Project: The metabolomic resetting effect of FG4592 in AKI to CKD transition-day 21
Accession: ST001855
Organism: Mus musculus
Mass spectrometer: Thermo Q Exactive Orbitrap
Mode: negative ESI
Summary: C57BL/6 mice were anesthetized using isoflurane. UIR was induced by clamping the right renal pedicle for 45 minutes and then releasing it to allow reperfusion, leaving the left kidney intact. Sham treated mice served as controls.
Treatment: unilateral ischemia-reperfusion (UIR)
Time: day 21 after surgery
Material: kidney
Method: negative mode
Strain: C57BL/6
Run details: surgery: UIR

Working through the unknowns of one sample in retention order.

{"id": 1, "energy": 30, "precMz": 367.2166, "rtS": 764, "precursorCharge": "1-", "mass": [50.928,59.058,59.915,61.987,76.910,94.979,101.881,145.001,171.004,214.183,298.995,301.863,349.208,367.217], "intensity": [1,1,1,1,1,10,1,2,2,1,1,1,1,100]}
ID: Formula candidates: C16H36N2O3PS- (score 0.11, explains 48%).

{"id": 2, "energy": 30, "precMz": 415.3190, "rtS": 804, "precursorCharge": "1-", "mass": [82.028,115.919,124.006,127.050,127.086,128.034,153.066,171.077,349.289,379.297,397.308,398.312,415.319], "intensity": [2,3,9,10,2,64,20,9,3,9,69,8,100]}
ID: Precursor loses H2O to 397.308, 2 H2O to 379.297.

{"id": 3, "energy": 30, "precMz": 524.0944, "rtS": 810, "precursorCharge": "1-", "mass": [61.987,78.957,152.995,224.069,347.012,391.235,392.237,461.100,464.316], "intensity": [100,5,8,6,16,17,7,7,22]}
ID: Formula candidates: C22H23NO12P- (score 0.13, explains 66%).

{"id": 4, "energy": 30, "precMz": 415.2266, "rtS": 819, "precursorCharge": "1-", "mass": [152.995,279.203,279.234,280.238,327.191,328.193], "intensity": [11,3,100,10,12,3], "label": ["","","C15H32FO3-","","",""]}
ID: Tentative composition C19H34F3O6-. This ion alone may not settle the call.

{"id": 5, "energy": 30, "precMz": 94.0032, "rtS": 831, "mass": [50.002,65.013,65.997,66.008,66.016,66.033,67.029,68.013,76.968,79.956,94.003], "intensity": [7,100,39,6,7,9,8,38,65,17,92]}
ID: No annotation.

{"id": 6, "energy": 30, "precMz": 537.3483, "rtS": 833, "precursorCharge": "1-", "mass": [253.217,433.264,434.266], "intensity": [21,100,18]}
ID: Formula candidates: C29H49N2O7- (score 0.08, explains 93%).

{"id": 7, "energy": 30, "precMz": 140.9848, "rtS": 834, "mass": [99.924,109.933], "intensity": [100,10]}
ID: Likely inorganic or metal-containing ion.

{"id": 8, "energy": 30, "precMz": 343.2287, "rtS": 840, "precursorCharge": "1-", "mass": [57.033,59.012,71.049,80.056,94.979,107.085,121.101,133.101,147.116,148.019,187.150,195.852,241.195,255.233,281.228,299.239,314.706,325.220,328.059], "intensity": [15,100,37,14,20,28,37,57,20,15,20,18,37,78,61,23,18,23,17], "label": ["C3H5O-","C2H3O2-","C4H7O-","","","C8H11-","C9H13-","C10H13-","C11H15-","","","","C18H25-","","C21H29-","","","",""]}
ID: Tentative composition C22H31O3-.
